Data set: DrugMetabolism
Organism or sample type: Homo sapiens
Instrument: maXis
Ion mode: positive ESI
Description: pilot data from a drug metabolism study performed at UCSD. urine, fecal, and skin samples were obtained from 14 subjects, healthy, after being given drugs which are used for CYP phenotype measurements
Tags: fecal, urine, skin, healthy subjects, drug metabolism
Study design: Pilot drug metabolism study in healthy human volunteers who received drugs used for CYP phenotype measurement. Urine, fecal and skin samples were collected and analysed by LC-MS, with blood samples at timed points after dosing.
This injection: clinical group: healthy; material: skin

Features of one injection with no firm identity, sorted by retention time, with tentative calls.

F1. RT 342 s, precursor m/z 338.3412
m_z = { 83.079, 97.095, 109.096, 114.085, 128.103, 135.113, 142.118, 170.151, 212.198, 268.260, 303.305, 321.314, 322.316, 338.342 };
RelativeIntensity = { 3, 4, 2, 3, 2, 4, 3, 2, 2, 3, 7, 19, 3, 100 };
ann = ["", "", "", "", "", "", "", "C10H20NO+", "C13H26NO+", "C17H34NO+ loss of C5H10", "C22H39+ loss of H2O + NH3", "C22H41O+ loss of NH3", "", "precursor"]
A weak lead: FA 22:1 amide, C22H43NO, [M+H]+. A better scan would help confirm this. (p = 0.54)

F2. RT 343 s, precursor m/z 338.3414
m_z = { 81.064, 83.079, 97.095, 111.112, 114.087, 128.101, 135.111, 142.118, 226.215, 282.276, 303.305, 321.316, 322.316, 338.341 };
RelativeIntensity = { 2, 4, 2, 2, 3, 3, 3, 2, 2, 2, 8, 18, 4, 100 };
ann = ["", "", "", "", "", "", "", "", "C14H28NO+", "C18H36NO+ loss of C4H8", "C22H39+ loss of H2O + NH3", "C22H41O+ loss of NH3", "", "precursor"]
A weak lead: FA 22:1 amide, C22H43NO, [M+H]+. (p = 0.58)

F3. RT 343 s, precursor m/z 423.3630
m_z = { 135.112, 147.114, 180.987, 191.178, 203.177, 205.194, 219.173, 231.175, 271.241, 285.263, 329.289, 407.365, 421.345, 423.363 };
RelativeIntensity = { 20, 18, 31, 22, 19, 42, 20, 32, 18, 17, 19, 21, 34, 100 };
Ion formula probably C30H47O+.

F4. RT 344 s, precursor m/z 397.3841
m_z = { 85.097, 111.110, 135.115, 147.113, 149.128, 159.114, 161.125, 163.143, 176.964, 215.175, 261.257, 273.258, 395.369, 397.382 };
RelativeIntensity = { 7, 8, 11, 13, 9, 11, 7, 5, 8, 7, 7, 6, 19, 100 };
Ion formula probably C29H49+. A better scan would help confirm this.

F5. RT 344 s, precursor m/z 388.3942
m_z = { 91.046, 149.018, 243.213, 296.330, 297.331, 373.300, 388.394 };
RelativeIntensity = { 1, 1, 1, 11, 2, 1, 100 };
ann = ["", "", "", "C20H42N+ loss of C7H8", "", "", "precursor"]
Likely N-Benzyldimethylstearyl ammonium, CCCCCCCCCCCCCCCCCC[N+](C)(C)Cc1ccccc1 or a close isomer (C27H50N, [M]+). Likely class: Benzene and substituted derivatives. A better scan would help confirm this. (p = 0.77).
Possible structures for C27H50N [M]+ (probability): N-Benzyldimethylstearyl ammonium, CCCCCCCCCCCCCCCCCC[N+](C)(C)Cc1ccccc1, p=77%; benzyl-dipropyl-tetradecylazanium, CCCCCCCCCCCCCC[N+](CCC)(CCC)Cc1ccccc1, p=3%; none of these, p=20%

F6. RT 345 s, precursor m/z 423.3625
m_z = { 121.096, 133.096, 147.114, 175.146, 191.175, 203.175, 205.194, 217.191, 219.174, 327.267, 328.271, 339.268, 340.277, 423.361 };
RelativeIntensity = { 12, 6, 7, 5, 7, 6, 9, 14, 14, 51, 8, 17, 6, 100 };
ann = ["", "", "", "C13H19+", "", "", "C15H25+", "", "C15H23O+", "C23H35O+ loss of C7H12", "", "C24H35O+ loss of C6H12", "", "precursor"]
Likely formula C30H46O ([M+H]+, ion C30H47O+). (p = 0.84)

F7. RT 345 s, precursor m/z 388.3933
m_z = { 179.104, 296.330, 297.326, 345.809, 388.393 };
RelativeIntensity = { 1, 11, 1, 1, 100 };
ann = ["", "C20H42N+ loss of C7H8", "", "", "precursor"]
Likely N-Benzyldimethylstearyl ammonium, CCCCCCCCCCCCCCCCCC[N+](C)(C)Cc1ccccc1 or a close isomer (C27H50N, [M]+). Likely class: Benzene and substituted derivatives. (p = 0.90).
Possible structures for C27H50N [M]+ (probability): N-Benzyldimethylstearyl ammonium, CCCCCCCCCCCCCCCCCC[N+](C)(C)Cc1ccccc1, p=90%; none of these, p=10%

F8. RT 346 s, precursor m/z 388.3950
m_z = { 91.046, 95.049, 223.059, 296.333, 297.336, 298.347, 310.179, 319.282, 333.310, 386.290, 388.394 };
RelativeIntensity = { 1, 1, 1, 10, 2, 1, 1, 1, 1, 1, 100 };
ann = ["", "", "", "C20H42N+ loss of C7H8", "", "C20H44N+ loss of C7H6", "", "", "", "", "precursor"]
Likely N-Benzyldimethylstearyl ammonium, CCCCCCCCCCCCCCCCCC[N+](C)(C)Cc1ccccc1 or a close isomer (C27H50N, [M]+). Likely class: Benzene and substituted derivatives. A better scan would help confirm this. (p = 0.83).
Possible structures for C27H50N [M]+ (probability): N-Benzyldimethylstearyl ammonium, CCCCCCCCCCCCCCCCCC[N+](C)(C)Cc1ccccc1, p=83%; none of these, p=17%

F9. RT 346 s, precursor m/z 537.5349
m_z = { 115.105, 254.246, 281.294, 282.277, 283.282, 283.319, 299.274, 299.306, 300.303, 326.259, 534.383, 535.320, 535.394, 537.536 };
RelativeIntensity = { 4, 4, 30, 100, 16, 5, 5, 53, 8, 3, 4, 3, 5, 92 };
ann = ["", "C16H32NO+", "C18H37N2+", "C18H36NO+", "", "", "", "C18H39N2O+", "", "", "", "", "", "precursor"]
Tentatively N-[2-(hexadecanoylamino)ethyl]hexadecanamide, CCCCCCCCCCCCCCCC(=O)NCCNC(=O)CCCCCCCCCCCCCCC or a related isomer (C34H68N2O2, [M+H]+). Likely class: Fatty Acyls. (p = 0.65).
Possible structures for C34H68N2O2 [M+H]+ (probability): N-[2-(hexadecanoylamino)ethyl]hexadecanamide, CCCCCCCCCCCCCCCC(=O)NCCNC(=O)CCCCCCCCCCCCCCC, p=65%; none of these, p=35%

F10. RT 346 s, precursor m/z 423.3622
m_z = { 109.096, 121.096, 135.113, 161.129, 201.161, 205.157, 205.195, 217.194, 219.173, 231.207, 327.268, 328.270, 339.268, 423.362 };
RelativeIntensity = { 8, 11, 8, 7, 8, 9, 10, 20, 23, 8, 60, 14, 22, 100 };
ann = ["", "", "", "", "C15H21+", "C14H21O+", "C15H25+", "C16H25+", "C15H23O+", "C17H27+", "C23H35O+ loss of C7H12", "", "C24H35O+ loss of C6H12", "precursor"]
Likely formula C30H46O ([M+H]+, ion C30H47O+). (p = 0.84)

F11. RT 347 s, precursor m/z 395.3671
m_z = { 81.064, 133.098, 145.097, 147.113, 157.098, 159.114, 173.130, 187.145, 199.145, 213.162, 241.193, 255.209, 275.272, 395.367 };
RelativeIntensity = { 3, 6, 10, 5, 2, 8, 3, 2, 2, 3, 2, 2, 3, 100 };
Ion formula probably C29H47+. A better scan would help confirm this.

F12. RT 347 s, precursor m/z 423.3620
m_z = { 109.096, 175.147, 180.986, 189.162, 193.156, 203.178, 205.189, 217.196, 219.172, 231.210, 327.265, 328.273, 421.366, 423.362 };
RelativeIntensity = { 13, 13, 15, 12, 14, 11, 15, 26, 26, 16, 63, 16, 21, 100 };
ann = ["", "C13H19+", "", "C14H21+", "C13H21O+", "C15H23+", "", "C16H25+", "C15H23O+", "C17H27+", "C23H35O+ loss of C7H12", "", "", "precursor"]
Likely formula C30H46O ([M+H]+, ion C30H47O+). (p = 0.81)

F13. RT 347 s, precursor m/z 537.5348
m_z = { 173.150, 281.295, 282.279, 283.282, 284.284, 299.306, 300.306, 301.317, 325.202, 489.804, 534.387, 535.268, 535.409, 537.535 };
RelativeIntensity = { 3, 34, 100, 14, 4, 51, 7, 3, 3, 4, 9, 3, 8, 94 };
ann = ["", "C18H37N2+", "C18H36NO+", "", "", "C18H39N2O+", "", "", "", "", "", "", "", "precursor"]
Tentatively N-[2-(hexadecanoylamino)ethyl]hexadecanamide, CCCCCCCCCCCCCCCC(=O)NCCNC(=O)CCCCCCCCCCCCCCC or a related isomer (C34H68N2O2, [M+H]+). Likely class: Fatty Acyls. (p = 0.65).
Possible structures for C34H68N2O2 [M+H]+ (probability): N-[2-(hexadecanoylamino)ethyl]hexadecanamide, CCCCCCCCCCCCCCCC(=O)NCCNC(=O)CCCCCCCCCCCCCCC, p=65%; none of these, p=35%

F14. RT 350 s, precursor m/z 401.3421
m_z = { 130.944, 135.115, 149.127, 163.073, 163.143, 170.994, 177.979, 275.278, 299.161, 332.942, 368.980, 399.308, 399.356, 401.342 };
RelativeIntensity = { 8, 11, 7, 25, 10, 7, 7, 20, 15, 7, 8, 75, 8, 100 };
Ion formula probably C27H45O2+. A better scan would help confirm this.

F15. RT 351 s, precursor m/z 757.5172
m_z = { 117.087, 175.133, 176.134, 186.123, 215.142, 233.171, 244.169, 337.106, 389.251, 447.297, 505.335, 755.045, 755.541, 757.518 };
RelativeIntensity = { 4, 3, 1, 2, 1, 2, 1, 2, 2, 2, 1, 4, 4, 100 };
No formula scored well. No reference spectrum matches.

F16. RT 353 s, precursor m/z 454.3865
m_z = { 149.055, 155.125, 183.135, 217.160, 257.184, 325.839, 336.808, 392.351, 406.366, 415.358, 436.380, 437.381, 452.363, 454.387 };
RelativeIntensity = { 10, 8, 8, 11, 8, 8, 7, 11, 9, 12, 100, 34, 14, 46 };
ann = ["", "", "", "C15H21O+", "", "", "", "C25H46NO2+ loss of C2H6O2", "C26H48NO2+ loss of CH4O2", "", "C27H50NO3+ loss of H2O", "", "", "precursor"]
Ion formula probably C27H52NO4+. A better scan would help confirm this. (p = 0.80)

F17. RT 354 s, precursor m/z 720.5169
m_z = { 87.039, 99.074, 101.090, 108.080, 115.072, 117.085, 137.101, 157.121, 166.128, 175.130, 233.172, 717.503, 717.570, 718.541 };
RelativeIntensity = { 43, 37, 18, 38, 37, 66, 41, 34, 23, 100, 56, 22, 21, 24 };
No formula scored well. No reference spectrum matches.

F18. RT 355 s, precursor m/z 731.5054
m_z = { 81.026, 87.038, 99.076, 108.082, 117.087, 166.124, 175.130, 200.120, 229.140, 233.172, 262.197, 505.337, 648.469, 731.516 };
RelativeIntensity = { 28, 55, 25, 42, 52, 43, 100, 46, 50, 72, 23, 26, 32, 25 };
Fragments with one fitting formula: 166.124 C10H16NO+, 108.082 C7H10N+. No formula scored well. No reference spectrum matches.

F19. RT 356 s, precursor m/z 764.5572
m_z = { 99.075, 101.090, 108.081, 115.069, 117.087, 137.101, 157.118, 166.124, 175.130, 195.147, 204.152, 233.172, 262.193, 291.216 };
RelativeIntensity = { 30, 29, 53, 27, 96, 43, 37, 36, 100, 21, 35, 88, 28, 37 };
Ion formula probably C42H80NNaO7P+. Another ion of the same compound would help confirm this. Some main peaks are unassigned, so the spectrum may be mixed.

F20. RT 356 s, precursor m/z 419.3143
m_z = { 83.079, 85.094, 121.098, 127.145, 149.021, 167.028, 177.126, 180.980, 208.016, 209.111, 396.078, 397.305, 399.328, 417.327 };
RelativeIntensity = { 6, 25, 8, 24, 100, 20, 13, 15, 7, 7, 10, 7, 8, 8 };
Composition C26H43O4+; not identified further. Some main peaks are unassigned, so the spectrum may be mixed.

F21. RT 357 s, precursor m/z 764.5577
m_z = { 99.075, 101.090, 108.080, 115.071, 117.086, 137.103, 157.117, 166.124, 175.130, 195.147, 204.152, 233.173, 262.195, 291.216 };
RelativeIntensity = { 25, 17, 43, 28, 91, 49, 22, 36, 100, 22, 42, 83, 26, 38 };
Ion formula probably C42H80NNaO7P+. Another ion of the same compound would help confirm this.

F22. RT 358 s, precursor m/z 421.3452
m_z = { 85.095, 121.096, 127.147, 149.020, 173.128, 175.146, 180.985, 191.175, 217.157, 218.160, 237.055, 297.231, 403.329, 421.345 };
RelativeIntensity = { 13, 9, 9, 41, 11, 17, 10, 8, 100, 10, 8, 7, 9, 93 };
ann = ["", "", "C9H19+", "", "", "C13H19+", "", "", "C15H21O+", "", "", "", "", "precursor"]
Ion formula probably C30H45O+. A better scan would help confirm this. (p = 0.71)

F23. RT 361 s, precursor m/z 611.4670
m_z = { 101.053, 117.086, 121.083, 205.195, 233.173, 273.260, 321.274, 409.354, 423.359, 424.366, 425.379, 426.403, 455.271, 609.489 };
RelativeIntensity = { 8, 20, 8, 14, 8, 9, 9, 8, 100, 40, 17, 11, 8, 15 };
ann = ["", "", "", "C15H25+", "C12H25O4+", "", "C21H37O2+", "", "C30H47O+", "", "C30H49O+", "", "", ""]
Likely formula C39H62O5 ([M+H]+, ion C39H63O5+). Likely class: Prenol lipids. A better scan would help confirm this. (p = 0.83)

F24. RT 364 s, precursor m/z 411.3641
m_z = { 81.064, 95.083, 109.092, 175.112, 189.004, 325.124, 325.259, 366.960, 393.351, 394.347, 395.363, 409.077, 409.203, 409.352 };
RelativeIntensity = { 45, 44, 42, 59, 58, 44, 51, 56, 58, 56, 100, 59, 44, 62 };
Ion formula probably C29H47O+. A better scan would help confirm this.

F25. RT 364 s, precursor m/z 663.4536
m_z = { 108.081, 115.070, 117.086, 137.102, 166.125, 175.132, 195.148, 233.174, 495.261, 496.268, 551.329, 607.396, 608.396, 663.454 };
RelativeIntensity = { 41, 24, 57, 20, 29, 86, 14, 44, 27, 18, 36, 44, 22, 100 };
Composition C42H64O4P+; not identified further. A better scan would help confirm this.

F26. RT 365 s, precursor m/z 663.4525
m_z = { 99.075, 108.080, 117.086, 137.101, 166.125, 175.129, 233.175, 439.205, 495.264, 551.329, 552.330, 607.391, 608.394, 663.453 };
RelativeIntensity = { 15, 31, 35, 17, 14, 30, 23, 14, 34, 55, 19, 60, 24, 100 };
ann = ["", "", "", "", "", "", "", "C26H32O4P+", "C30H40O4P+", "C34H48O4P+", "", "C38H56O4P+ loss of C4H8", "", "precursor"]
Tentatively Tris(2,4-di-tert-butylphenyl)phosphate, CC(C)(C)c1ccc(OP(=O)(Oc2ccc(C(C)(C)C)cc2C(C)(C)C)Oc2ccc(C(C)(C)C)cc2C(C)(C)C)c(C(C)(C)C)c1 or a related isomer (C42H63O4P, [M+H]+). Likely class: Organic phosphoric acids and derivatives. (p = 0.51).
Possible structures for C42H63O4P [M+H]+ (probability): Tris(2,4-di-tert-butylphenyl)phosphate, CC(C)(C)c1ccc(OP(=O)(Oc2ccc(C(C)(C)C)cc2C(C)(C)C)Oc2ccc(C(C)(C)C)cc2C(C)(C)C)c(C(C)(C)C)c1, p=48%; tris(2,6-ditert-butylphenyl) phosphate, CC(C)(C)c1cccc(C(C)(C)C)c1OP(=O)(Oc1c(C(C)(C)C)cccc1C(C)(C)C)Oc1c(C(C)(C)C)cccc1C(C)(C)C, p=6%; none of these, p=46%

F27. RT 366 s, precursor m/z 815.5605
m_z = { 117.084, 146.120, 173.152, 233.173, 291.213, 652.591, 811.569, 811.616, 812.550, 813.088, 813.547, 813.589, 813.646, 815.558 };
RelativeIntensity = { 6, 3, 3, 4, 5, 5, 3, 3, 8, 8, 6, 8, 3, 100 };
Ion formula probably C46H81NaO8P+. Another ion of the same compound would help confirm this.

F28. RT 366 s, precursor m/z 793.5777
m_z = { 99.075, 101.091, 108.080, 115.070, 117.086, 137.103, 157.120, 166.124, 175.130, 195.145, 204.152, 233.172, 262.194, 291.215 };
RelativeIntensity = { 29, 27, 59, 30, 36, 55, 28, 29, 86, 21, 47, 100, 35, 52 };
Ion formula probably C44H83NaO8P+. Another ion of the same compound would help confirm this. Some main peaks are unassigned, so the spectrum may be mixed.

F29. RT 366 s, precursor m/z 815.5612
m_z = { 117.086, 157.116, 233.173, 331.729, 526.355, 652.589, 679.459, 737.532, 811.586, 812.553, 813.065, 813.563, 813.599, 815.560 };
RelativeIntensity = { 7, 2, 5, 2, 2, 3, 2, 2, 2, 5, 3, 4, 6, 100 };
Ion formula probably C48H80O8P+. Another ion of the same compound would help confirm this.
